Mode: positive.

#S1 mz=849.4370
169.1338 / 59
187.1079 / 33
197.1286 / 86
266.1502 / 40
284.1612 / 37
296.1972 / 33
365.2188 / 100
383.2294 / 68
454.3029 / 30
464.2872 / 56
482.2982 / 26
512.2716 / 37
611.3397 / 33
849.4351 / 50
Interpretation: Low-mass fragments fit 169.1338 C9H17N2O+. No confident formula. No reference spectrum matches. Eluted at 165 s.

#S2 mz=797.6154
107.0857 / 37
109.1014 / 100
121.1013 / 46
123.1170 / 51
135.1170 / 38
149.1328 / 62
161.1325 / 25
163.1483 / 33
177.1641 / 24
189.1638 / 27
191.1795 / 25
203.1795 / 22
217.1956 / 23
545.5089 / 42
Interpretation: Low-mass fragments fit 163.1483 C12H19+, 161.1325 C12H17+, 149.1328 C11H17+, 135.1170 C10H15+, 123.1170 C9H15+, 121.1013 C9H13+, 109.1014 C8H13+, 107.0857 C8H11+. No confident formula. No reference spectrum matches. Eluted at 437 s.

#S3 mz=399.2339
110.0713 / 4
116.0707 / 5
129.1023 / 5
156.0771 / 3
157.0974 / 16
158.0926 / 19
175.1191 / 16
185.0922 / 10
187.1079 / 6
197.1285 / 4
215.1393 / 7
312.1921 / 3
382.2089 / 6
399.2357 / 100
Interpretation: Ion C17H31N6O5+, likely [M+H]+ of C17H30N6O5; structure open. (p = 0.90). Eluted at 56 s.
Fragment ions: 110.0713 = C5H8N3+ | 116.0707 = C5H10NO2+ | 129.1023 = C6H13N2O+ | 156.0771 = C6H10N3O2+ | 157.0974 = C7H13N2O2+ | 158.0926 = C6H12N3O2+ | 175.1191 = C6H15N4O2+ | 185.0922 = C8H13N2O3+ | 187.1079 = C8H15N2O3+ | 197.1285 = C10H17N2O2+ | 215.1393 = C10H19N2O3+ loss of C7H12N4O2 | 312.1921 = C15H26N3O4+ loss of C2H5N3O | 382.2089 = C17H28N5O5+ loss of NH3 | 399.2357 = precursor

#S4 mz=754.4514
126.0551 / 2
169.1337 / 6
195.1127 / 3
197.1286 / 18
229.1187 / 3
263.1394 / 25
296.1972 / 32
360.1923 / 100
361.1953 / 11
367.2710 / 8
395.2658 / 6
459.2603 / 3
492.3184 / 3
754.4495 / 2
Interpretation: Ion C39H60N7O8+, likely [M+H]+ of C39H59N7O8; structure open. Likely class: Polypeptides. (p = 0.88). Eluted at 232 s.
Fragment ions: 169.1337 = C9H17N2O+ | 197.1286 = C10H17N2O2+ | 263.1394 = C14H19N2O3+ | 296.1972 = C15H26N3O3+ | 367.2710 = C19H35N4O3+ | 754.4495 = precursor
Structure candidates for C39H59N7O8 [M+H]+, most likely first: 12% CC(C)C(N)C(=O)N1CCCC1C(=O)NC(C(=O)NC(C(=O)N1CCCC1C(=O)N1CCCC1C(=O)NC(Cc1ccccc1)C(=O)O)C(C)C)C(C)C (in silico) | 88% not listed

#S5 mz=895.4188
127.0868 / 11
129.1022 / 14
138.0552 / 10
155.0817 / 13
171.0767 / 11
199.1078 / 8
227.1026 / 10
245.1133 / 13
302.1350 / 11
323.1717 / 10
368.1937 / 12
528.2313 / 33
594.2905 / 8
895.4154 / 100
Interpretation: Low-mass fragments fit 171.0767 C7H11N2O3+, 155.0817 C7H11N2O2+, 138.0552 C7H8NO2+, 129.1022 C6H13N2O+, 127.0868 C6H11N2O+. No confident formula. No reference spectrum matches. Eluted at 123 s.

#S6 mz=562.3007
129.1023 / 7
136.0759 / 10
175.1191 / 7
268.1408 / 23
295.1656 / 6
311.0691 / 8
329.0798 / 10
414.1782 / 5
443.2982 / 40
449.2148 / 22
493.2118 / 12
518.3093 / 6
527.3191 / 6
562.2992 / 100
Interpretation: Low-mass fragments fit 136.0759 C8H10NO+, 129.1023 C6H13N2O+. Often a marker: 136.0759 (tyrosine immonium); isomers are possible. No confident formula. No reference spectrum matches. Eluted at 149 s.

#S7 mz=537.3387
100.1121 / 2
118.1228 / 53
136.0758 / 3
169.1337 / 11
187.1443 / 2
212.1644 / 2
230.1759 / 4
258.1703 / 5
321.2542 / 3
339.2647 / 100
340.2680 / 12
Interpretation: Low-mass fragments fit 169.1337 C9H17N2O+, 118.1228 C6H16NO+. No confident formula. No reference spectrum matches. Eluted at 292 s.

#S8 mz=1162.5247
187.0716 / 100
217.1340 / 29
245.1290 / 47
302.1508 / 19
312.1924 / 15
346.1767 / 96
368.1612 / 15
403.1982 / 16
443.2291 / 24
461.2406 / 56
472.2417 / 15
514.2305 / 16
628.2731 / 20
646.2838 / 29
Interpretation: No confident formula. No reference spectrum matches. Eluted at 211 s.

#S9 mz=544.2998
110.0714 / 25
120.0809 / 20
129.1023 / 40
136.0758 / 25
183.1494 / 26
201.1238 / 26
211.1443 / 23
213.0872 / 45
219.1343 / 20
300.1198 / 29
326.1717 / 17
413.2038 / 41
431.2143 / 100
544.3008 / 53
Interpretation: Low-mass fragments fit 136.0758 C8H10NO+, 129.1023 C6H13N2O+, 120.0809 C8H10N+, 110.0714 C5H8N3+. Often a marker: 136.0758 (tyrosine immonium), 120.0809 (phenylalanine immonium), 110.0714 (histidine immonium); isomers are possible. No confident formula. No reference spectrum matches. Eluted at 158 s.

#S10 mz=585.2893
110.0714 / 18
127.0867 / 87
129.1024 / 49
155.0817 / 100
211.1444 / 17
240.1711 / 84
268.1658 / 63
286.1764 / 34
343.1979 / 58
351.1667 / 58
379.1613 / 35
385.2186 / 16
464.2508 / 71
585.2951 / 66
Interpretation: Low-mass fragments fit 155.0817 C7H11N2O2+, 129.1024 C6H13N2O+, 127.0867 C6H11N2O+, 110.0714 C5H8N3+. Often a marker: 110.0714 (histidine immonium); isomers are possible. No confident formula. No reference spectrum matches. Eluted at 109 s.

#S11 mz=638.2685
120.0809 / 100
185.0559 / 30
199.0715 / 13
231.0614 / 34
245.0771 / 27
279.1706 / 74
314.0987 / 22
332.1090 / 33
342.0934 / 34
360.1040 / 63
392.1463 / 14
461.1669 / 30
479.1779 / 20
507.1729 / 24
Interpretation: Low-mass fragments fit 120.0809 C8H10N+. Often a marker: 120.0809 (phenylalanine immonium); isomers are possible. No confident formula. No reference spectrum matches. Eluted at 182 s.

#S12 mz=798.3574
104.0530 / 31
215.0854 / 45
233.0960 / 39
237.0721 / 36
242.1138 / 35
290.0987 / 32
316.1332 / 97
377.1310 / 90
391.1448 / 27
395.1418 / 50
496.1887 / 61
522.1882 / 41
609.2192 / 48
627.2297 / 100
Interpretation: No confident formula. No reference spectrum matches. Eluted at 117 s.

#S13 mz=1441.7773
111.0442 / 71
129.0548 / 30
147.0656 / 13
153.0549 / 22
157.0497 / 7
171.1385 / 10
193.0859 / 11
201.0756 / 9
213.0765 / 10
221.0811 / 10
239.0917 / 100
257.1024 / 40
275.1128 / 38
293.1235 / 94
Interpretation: Low-mass fragments fit 171.1385 C10H19O2+, 157.0497 C7H9O4+, 153.0549 C8H9O3+, 147.0656 C6H11O4+, 129.0548 C6H9O3+, 111.0442 C6H7O2+. No confident formula. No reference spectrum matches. Eluted at 285 s.

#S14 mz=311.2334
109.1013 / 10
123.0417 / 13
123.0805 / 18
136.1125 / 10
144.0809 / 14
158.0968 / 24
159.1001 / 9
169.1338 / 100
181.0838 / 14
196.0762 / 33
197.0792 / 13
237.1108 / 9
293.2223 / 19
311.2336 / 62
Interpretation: Ion formula probably C17H31N2O3+. (p = 0.81). Eluted at 259 s.
Fragment ions: 109.1013 = C8H13+ | 123.0805 = C8H11O+ loss of C9H20N2O2 | 136.1125 = C9H14N+ loss of C8H17NO3 | 144.0809 = C10H10N+ loss of C7H21NO3 | 158.0968 = C11H12N+ loss of C6H19NO3 | 169.1338 = C9H17N2O+ loss of C8H14O2 | 293.2223 = C17H29N2O2+ loss of H2O | 311.2336 = precursor

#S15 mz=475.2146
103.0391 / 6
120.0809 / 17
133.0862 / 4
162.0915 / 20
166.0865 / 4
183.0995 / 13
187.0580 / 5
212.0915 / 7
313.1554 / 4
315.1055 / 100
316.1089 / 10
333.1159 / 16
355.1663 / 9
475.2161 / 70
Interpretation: Low-mass fragments fit 120.0809 C8H10N+, 103.0391 C4H7O3+. Often a marker: 120.0809 (phenylalanine immonium); isomers are possible. No confident formula. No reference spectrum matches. Eluted at 224 s.

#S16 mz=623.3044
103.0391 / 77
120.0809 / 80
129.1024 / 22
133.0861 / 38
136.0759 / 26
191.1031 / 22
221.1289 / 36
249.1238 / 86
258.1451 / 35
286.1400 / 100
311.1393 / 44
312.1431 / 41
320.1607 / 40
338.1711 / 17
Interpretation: Ion C28H43N6O10+, likely [M+H]+ of C28H42N6O10; structure open. A better scan would help confirm this. (p = 0.74). Eluted at 181 s.
Fragment ions: 103.0391 = C4H7O3+ | 120.0809 = C8H10N+ | 129.1024 = C6H13N2O+ | 133.0861 = C6H13O3+ | 136.0759 = C8H10NO+ | 191.1031 = C7H15N2O4+ | 221.1289 = C12H17N2O2+ | 249.1238 = C13H17N2O3+ | 258.1451 = C11H20N3O4+ | 286.1400 = C12H20N3O5+ | 311.1393 = C18H19N2O3+ | 312.1431 = C13H20N4O5+• | 320.1607 = C16H22N3O4+ | 338.1711 = C16H24N3O5+

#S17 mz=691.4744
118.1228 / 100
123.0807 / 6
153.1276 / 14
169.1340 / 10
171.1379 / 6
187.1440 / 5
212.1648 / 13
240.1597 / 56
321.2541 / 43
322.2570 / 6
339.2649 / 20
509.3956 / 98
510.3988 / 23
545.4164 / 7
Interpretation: Low-mass fragments fit 171.1379 C10H19O2+, 169.1340 C9H17N2O+, 153.1276 C10H17O+, 123.0807 C8H11O+, 118.1228 C6H16NO+. No confident formula. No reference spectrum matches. Eluted at 445 s.

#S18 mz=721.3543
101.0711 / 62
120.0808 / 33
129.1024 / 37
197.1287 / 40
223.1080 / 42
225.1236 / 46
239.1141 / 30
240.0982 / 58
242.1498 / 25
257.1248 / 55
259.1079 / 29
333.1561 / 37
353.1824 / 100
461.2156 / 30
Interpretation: Low-mass fragments fit 129.1024 C6H13N2O+, 120.0808 C8H10N+, 101.0711 C4H9N2O+. Often a marker: 120.0808 (phenylalanine immonium); isomers are possible. No confident formula. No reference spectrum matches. Eluted at 144 s.

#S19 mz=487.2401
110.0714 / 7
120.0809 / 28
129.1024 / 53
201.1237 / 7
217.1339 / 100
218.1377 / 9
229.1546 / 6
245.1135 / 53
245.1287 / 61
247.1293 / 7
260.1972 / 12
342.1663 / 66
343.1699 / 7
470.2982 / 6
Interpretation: Low-mass fragments fit 129.1024 C6H13N2O+, 120.0809 C8H10N+, 110.0714 C5H8N3+. Often a marker: 120.0809 (phenylalanine immonium); isomers are possible. Tentative formulas, best first: C21H35N4O9+ (score 0.26, explains 91%). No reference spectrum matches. Eluted at 104 s.

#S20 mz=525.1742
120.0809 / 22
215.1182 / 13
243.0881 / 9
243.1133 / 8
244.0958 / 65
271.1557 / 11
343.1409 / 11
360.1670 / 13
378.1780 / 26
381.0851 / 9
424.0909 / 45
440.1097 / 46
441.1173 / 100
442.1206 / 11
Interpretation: Low-mass fragments fit 120.0809 C8H10N+. Often a marker: 120.0809 (phenylalanine immonium); isomers are possible. No confident formula. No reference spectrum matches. Eluted at 184 s.

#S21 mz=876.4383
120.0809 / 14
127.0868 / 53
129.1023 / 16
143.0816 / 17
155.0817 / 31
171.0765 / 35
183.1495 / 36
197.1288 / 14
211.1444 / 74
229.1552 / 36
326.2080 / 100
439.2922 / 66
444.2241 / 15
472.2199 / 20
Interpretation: Low-mass fragments fit 171.0765 C7H11N2O3+, 155.0817 C7H11N2O2+, 143.0816 C6H11N2O2+, 129.1023 C6H13N2O+, 127.0868 C6H11N2O+, 120.0809 C8H10N+. No confident formula. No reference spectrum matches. Eluted at 170 s.

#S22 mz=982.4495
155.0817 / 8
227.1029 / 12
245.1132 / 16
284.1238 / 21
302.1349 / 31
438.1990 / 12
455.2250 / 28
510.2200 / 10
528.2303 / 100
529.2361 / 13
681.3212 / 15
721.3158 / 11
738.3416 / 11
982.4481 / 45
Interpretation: Low-mass fragments fit 155.0817 C7H11N2O2+. No confident formula. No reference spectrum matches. Eluted at 112 s.

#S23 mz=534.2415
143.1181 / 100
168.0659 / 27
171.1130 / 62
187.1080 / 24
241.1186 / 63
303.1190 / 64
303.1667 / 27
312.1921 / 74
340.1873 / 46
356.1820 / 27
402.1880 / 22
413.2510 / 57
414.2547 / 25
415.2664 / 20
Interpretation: Low-mass fragments fit 171.1130 C8H15N2O2+, 168.0659 C8H10NO3+, 143.1181 C7H15N2O+. No confident formula. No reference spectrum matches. Eluted at 75 s.

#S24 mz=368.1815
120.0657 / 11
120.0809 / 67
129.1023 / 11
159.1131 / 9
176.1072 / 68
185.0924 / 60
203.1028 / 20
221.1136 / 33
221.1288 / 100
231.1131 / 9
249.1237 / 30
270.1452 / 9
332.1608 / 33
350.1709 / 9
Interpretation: Tentatively Phe-Thr-Thr, CC(O)C(NC(=O)C(NC(=O)C(N)Cc1ccccc1)C(C)O)C(=O)O or a related isomer (C17H25N3O6, [M+H]+). (p = 0.63). Eluted at 73 s.
Fragment ions: 120.0657 = C4H10NO3+ | 120.0809 = C8H10N+ | 129.1023 = C6H13N2O+ | 159.1131 = C7H15N2O2+ | 176.1072 = C11H14NO+ loss of C6H12N2O5 | 185.0924 = C8H13N2O3+ loss of C9H13NO3 | 203.1028 = C8H15N2O4+ loss of C9H11NO2 | 221.1136 = C8H17N2O5+ loss of C9H9NO | 221.1288 = C12H17N2O2+ loss of C5H9NO4 | 231.1131 = C13H15N2O2+ loss of C4H11NO4 | 249.1237 = C13H17N2O3+ loss of C4H9NO3 | 270.1452 = C12H20N3O4+ loss of C5H6O2 | 332.1608 = C17H22N3O4+ loss of 2 H2O | 350.1709 = C17H24N3O5+ loss of H2O
Structure candidates for C17H25N3O6 [M+H]+, most likely first: 63% Phe-Thr-Thr, CC(O)C(NC(=O)C(NC(=O)C(N)Cc1ccccc1)C(C)O)C(=O)O | 3% CC(O)C(NC(=O)C(CCO)NC(=O)C(N)Cc1ccccc1)C(=O)O (in silico) | 34% not listed

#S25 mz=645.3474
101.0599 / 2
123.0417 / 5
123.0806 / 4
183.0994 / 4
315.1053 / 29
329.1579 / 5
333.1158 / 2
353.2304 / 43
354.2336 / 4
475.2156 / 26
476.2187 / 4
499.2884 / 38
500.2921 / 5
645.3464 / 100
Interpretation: Ion C30H54NaO13+, likely [M+Na]+ of C30H54O13; structure open. (p = 0.79). Eluted at 418 s.
Fragment ions: 101.0599 = C5H9O2+ | 123.0417 = C5H8NaO2+ | 123.0806 = C8H11O+ | 183.0994 = C8H16NaO3+ | 315.1053 = C12H20NaO8+ | 329.1579 = C14H26NaO7+ | 333.1158 = C12H22NaO9+ | 353.2304 = C18H34NaO5+ | 475.2156 = C20H36NaO11+ loss of C10H18O2 | 499.2884 = C24H44NaO9+ loss of C6H10O4 | 645.3464 = precursor
Structure candidates for C30H54O13 [M+Na]+, most likely first: 39% CCCCCCCC(CC(=O)O)OC(=O)CC(CCCCC)OC1OC(C)C(O)C(O)C1OC1OC(C)C(O)C(O)C1O | 5% CCCCCCCC(CC(=O)OC(CCCCC)CC(=O)O)OC1OC(C)C(O)C(O)C1OC1OC(C)C(O)C(O)C1O | 56% not listed

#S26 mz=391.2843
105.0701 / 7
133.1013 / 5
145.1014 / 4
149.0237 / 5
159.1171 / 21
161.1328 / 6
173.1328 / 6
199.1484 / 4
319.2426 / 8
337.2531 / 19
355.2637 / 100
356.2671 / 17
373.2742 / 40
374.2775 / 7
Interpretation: Likely cholic acid, CC(CCC(=O)O)C1CCC2C3C(O)CC4CC(O)CCC4(C)C3CC(O)C12C or a close isomer (C24H40O5, [M+H-H2O]+). (p = 0.75). Eluted at 367 s.
Fragment ions: 105.0701 = C8H9+ | 133.1013 = C10H13+ | 145.1014 = C11H13+ | 149.0237 = C8H5O3+ | 159.1171 = C12H15+ | 161.1328 = C12H17+ | 173.1328 = C13H17+ | 199.1484 = C15H19+ loss of C9H20O4 | 319.2426 = C24H31+ loss of H8O4 | 337.2531 = C24H33O+ loss of 3 H2O | 355.2637 = C24H35O2+ loss of 2 H2O | 373.2742 = C24H37O3+ loss of H2O
Structure candidates, most likely first: 36% cholic acid, CC(CCC(=O)O)C1CCC2C3C(O)CC4CC(O)CCC4(C)C3CC(O)C12C as [M+H-H2O]+ | 4% CC(CCC(=O)O)C1CCC2C3CCC4CC(O)CCC4(C)C34OC4CC12C as [M+H]+ | 4% 3beta-Hydroxy-11-oxo-5beta-cholan-24-oic Acid, CC(CCC(=O)O)C1CCC2C3CCC4CC(O)CCC4(C)C3C(=O)CC12C as [M+H]+ | 4% CC(CCC(=O)O)C1CCC2C3C(O)CC4CC(O)CCC4(C)C3C(O)CC12C as [M+H-H2O]+ | 4% 3alpha,12alpha,15alpha-Trihydroxy-5beta-cholan-24-oic Acid, CC(CCC(=O)O)C1CC(O)C2C3CCC4CC(O)CCC4(C)C3CC(O)C12C as [M+H-H2O]+ | 48% not listed

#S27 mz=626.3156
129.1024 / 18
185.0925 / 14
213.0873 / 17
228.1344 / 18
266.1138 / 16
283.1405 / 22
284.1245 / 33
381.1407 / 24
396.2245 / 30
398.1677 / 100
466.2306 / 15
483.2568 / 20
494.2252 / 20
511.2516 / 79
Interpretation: Low-mass fragments fit 129.1024 C6H13N2O+. No confident formula. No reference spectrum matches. Eluted at 136 s.

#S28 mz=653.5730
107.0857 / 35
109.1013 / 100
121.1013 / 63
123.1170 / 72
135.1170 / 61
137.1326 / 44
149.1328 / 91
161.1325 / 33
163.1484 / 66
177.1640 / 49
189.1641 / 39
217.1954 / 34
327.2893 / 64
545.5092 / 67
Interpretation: Possibly a dimer of the ion at 327.2893. Tentative formulas, best first: C40H77O6+ (score 0.63, explains 91%); C41H73N4O2+ (score 0.11, explains 100%). Top candidate: [M+H]+ of C40H76O6. If C40H77O6+: main product ions: 327.2893 C20H39O3+, 217.1954 C16H25+, 189.1641 C14H21+, 177.1640 C13H21+, 163.1484 C12H19+, 161.1325 C12H17+, 149.1328 C11H17+, 137.1326 C10H17+, 135.1170 C10H15+, 123.1170 C9H15+, 121.1013 C9H13+, 109.1013 C8H13+, 107.0857 C8H11+. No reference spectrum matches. Eluted at 437 s.

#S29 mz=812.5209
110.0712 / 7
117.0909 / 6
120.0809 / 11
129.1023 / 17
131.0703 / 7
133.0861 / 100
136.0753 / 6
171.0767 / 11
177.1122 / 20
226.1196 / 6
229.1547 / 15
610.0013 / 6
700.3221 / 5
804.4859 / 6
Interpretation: Low-mass fragments fit 171.0767 C7H11N2O3+, 133.0861 C6H13O3+, 131.0703 C6H11O3+, 129.1023 C6H13N2O+, 120.0809 C8H10N+, 117.0909 C6H13O2+, 110.0712 C5H8N3+. Often a marker: 133.0861 (polyethylene glycol unit); isomers are possible. No confident formula. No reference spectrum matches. Eluted at 201 s.

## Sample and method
Organism: Variovorax sp. YR266
MS platform: Q Exactive
Strain: Variovorax sp. YR266
Material: culture supernatant
Medium: R2A
Method: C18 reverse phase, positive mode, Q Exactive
Extract: methanol-water (1:1)
Dataset: Populus trees 153 microbial isolates
